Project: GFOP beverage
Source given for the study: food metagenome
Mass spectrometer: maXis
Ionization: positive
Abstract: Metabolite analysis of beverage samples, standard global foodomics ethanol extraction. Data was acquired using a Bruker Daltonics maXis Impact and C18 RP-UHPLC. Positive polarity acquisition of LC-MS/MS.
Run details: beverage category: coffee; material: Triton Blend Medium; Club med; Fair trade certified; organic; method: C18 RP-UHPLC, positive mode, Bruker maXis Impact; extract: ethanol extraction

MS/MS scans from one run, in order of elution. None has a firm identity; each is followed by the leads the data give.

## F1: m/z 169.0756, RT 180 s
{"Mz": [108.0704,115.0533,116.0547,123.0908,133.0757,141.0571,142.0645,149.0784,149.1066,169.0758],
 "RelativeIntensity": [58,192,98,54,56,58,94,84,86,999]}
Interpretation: Likely formula C11H8N2 ([M+H]+, ion C11H9N2+).

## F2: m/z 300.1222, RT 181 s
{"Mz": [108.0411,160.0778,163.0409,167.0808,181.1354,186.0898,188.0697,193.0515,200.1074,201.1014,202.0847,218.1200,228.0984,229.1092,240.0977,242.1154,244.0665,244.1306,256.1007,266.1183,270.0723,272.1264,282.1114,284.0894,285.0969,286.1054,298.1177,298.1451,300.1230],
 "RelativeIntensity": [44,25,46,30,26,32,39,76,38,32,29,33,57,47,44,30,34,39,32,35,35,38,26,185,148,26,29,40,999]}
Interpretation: Composition C17H18NO4+; not identified further. A better scan would help confirm this.

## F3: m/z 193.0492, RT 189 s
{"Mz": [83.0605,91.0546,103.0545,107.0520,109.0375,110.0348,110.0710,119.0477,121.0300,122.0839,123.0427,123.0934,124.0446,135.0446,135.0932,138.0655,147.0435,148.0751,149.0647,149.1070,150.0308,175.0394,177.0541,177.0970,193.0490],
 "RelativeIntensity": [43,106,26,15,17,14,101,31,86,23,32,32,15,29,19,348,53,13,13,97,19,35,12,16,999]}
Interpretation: Likely formula C10H8O4 ([M+H]+, ion C10H9O4+).

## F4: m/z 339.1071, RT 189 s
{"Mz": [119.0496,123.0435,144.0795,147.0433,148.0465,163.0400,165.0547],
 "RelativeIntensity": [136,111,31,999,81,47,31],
 "ann": ["C8H7O+","C7H7O2+","","C9H7O2+","","",""]}
Interpretation: [M+H]+ of C16H18O8; a weak lead is 4-P-Coumaroylquinic acid, O=C(C=Cc1ccc(O)cc1)OC1C(O)CC(O)(C(=O)O)CC1O or something close to it.
Structure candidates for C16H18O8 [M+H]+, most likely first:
  O=C(C=Cc1ccc(O)cc1)OC1CC(O)(C(=O)O)CC(O)C1O, p=0.30
  4-P-Coumaroylquinic acid, O=C(C=Cc1ccc(O)cc1)OC1C(O)CC(O)(C(=O)O)CC1O, p=0.12
  not listed, p=0.58

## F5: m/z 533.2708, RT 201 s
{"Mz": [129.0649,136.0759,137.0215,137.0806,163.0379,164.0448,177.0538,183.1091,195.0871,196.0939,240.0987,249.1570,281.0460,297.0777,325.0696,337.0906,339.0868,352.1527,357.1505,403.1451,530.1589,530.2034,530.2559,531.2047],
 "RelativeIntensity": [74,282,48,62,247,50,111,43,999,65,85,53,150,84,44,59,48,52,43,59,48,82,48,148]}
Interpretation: Small ions: 136.0759 C8H10NO+, 129.0649 C5H9N2O2+. Commonly read as 136.0759 (tyrosine immonium), though other structures fit. No formula scored well. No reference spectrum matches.

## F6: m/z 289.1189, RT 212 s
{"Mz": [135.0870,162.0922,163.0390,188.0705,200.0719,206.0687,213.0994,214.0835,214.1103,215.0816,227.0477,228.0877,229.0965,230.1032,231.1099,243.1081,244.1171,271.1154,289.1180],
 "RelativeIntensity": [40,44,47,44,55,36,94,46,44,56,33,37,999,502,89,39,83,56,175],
 "ann": ["","","C9H7O3+","C11H10NO2+","","","","","","C12H11N2O2+ loss of C3H6O2","","","C13H13N2O2+ loss of C2H4O2","C13H14N2O2+•","","","","","C15H17N2O4+ (precursor)"]}
Interpretation: Likely formula C15H16N2O4 ([M+H]+, ion C15H17N2O4+).

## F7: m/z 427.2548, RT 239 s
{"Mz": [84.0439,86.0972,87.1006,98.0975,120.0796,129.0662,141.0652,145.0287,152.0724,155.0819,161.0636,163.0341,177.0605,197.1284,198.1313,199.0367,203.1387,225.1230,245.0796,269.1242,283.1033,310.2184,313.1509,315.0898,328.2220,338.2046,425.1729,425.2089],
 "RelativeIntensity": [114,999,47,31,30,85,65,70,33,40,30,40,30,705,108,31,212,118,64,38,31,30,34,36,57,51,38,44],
 "ann": ["C4H6NO+","C5H12N+","","","","C5H9N2O2+","C6H9N2O2+","C9H5O2+","","C7H11N2O2+","","","","C10H17N2O2+","","","C9H19N2O3+","C11H17N2O3+","","","","","","","C16H30N3O4+ loss of C4H5NO2","","",""]}
Interpretation: Likely formula C20H34N4O6 ([M+H]+, ion C20H35N4O6+).
Structure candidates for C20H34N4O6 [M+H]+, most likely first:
  CC(C)CC(NC(=O)C(CC(C)C)NC(=O)C1CCC(=O)N1)C(=O)NC(C)C(=O)O (in silico), p=0.07
  CCC(C)C(NC(=O)C1CCC(=O)N1)C(=O)NC(C(=O)NC(C)C(=O)O)C(C)CC (in silico), p=0.05
  CCC(C)C(NC(=O)C1CCC(=O)N1)C(=O)NC(CC(C)C)C(=O)NC(C)C(=O)O (in silico), p=0.03
  not listed, p=0.85

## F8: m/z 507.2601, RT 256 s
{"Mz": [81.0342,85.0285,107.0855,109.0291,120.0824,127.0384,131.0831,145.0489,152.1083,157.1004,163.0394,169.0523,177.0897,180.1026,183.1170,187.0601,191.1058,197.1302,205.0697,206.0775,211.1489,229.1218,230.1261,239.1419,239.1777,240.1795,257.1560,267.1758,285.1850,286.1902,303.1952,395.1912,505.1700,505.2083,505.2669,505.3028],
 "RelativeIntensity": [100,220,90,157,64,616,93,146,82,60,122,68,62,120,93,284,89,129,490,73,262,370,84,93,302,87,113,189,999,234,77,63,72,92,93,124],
 "ann": ["C5H5O+","C4H5O2+","C8H11+","C6H5O2+","","C6H7O3+","","C6H9O4+","","C12H13+","C9H7O3+","","C11H13O2+","","C14H15+","C8H11O5+","C12H15O2+","","C8H13O6+","","C16H19+","C15H17O2+","","C17H19O+","C18H23+","","","","C19H25O2+","","C19H27O3+","","","","",""]}
Interpretation: Likely formula C27H38O9 ([M+H]+, ion C27H39O9+).

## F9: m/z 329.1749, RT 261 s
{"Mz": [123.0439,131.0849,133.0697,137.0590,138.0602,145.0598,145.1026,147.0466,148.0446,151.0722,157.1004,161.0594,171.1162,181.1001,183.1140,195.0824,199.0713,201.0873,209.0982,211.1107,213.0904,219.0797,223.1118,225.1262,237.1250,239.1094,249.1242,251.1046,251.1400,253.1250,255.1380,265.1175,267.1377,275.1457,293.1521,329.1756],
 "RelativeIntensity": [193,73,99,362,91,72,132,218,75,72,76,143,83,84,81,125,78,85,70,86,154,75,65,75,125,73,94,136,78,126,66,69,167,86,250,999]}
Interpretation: Tentative composition C20H25O4+. This spectrum alone may not be enough to confirm it.

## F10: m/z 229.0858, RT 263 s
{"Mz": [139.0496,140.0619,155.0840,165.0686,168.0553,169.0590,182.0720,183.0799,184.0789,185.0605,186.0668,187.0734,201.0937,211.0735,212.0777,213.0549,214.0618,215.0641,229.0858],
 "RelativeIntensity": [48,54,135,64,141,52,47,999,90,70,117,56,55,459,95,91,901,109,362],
 "ann": ["","","","C13H9+ loss of CH2O2 + H2O","","","","C13H11O+ loss of CH2O2","","","C12H10O2+•","","","","","C13H9O3+ loss of CH4","C13H10O3+•","","C14H13O3+ (precursor)"]}
Interpretation: Tentative composition C14H13O3+. This spectrum alone may not be enough to confirm it.
Structure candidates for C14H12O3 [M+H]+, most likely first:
  Pannarol, Cc1cc(O)c2c(c1)oc1cc(O)cc(C)c12, p=0.15
  3,7-dimethyldibenzofuran-1,9-diol, Cc1cc(O)c2c(c1)oc1cc(C)cc(O)c12, p=0.03
  3,7-dihydroxy-1,9-dimethyldibenzofuran, Cc1cc(O)cc2oc3cc(O)cc(C)c3c12, p=0.03
  9-methylfluorene-2,7,9-triol, CC1(O)c2cc(O)ccc2-c2ccc(O)cc21, p=0.03
  not listed, p=0.76

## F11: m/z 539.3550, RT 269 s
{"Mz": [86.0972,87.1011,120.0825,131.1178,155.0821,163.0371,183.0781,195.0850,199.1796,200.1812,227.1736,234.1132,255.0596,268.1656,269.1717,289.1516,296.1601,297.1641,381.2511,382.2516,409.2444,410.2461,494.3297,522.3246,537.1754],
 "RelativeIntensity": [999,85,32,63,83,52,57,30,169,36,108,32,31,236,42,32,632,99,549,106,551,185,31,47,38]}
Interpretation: Small ions: 131.1178 C6H15N2O+, 86.0972 C5H12N+. Commonly read as 86.0972 (leucine or isoleucine immonium), though other structures fit. Ranked ion formulas (unconfirmed): C26H47N6O6+, score 0.10. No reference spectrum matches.

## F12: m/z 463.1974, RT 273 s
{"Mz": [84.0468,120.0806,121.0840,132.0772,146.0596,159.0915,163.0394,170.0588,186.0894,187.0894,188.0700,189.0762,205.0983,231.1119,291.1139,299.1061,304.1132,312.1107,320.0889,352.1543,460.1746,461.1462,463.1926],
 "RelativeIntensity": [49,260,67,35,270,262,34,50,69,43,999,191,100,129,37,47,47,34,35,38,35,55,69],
 "ann": ["","C8H10N+","","","C9H8NO+","C10H11N2+","","C11H8NO+","","","C11H10NO2+","","","C13H15N2O2+","","C21H15O2+","C23H14N+","","","","","","C25H27N4O5+ (precursor)"]}
Interpretation: Likely formula C25H26N4O5 ([M+H]+, ion C25H27N4O5+).
Structure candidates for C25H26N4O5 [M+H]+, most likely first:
  O=C1CCC(C(=O)NC(Cc2ccccc2)C(=O)NC(Cc2c[nH]c3ccccc23)C(=O)O)N1 (in silico), p=0.18
  O=C(CCC1NC(=O)C(Cc2ccccc2)NC1=O)NC(Cc1c[nH]c2ccccc12)C(=O)O, p=0.10
  not listed, p=0.72

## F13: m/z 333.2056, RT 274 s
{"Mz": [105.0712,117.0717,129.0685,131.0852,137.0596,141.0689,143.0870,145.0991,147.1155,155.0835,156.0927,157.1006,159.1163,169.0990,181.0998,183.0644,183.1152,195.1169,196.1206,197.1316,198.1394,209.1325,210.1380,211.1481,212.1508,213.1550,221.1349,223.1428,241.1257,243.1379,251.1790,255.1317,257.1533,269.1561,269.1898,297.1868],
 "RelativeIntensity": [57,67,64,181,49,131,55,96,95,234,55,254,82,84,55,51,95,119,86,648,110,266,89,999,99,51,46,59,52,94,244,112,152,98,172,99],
 "ann": ["","","","C10H11+","C8H9O2+","C11H9+","","","","","","C12H13+","C12H15+","","C14H13+","C9H11O4+","","","","C15H17+","C15H18+•","","","C16H19+","","","","","","C16H19O2+ loss of C4H10O2","C19H23+ loss of CH6O4","","C17H21O2+ loss of C3H8O2","","C19H25O+ loss of CH2O2 + H2O",""]}
Interpretation: Likely formula C20H28O4 ([M+H]+, ion C20H29O4+).
Structure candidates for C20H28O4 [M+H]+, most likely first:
  CC(C)(O)c1ccc2c(c1)C(O)CC1C(C)(C(=O)O)CCCC21C, p=0.14
  CC12CCC3C(C(C(=O)O)C=C4CC(O)CCC43C)C1CCC2=O, p=0.04
  not listed, p=0.82

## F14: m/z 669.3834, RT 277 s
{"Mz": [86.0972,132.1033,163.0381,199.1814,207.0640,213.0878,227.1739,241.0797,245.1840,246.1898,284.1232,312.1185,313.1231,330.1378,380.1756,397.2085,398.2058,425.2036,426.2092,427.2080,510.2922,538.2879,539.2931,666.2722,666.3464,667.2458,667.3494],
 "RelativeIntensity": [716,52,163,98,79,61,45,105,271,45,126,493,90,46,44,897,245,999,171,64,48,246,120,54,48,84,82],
 "ann": ["C5H12N+","","C9H7O3+","","C11H11O4+","","","","","","C12H18N3O5+","C13H18N3O6+","","C11H24NO10+","C13H26N5O8+","C18H29N4O6+","","","","","","","","","","",""]}
Interpretation: Likely formula C31H52N6O10 ([M+H]+, ion C31H53N6O10+).

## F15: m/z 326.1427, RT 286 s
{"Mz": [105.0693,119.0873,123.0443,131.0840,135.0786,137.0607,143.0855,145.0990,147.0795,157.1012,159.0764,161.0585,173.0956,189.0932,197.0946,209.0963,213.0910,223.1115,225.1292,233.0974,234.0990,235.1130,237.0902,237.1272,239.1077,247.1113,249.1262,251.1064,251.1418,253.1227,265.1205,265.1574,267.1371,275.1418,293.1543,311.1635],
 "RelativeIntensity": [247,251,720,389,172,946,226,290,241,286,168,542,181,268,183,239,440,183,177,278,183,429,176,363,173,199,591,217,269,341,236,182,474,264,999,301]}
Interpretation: Small ions: 157.1012 C12H13+, 143.0855 C11H11+, 123.0443 C7H7O2+, 105.0693 C8H9+. No formula scored well. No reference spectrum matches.
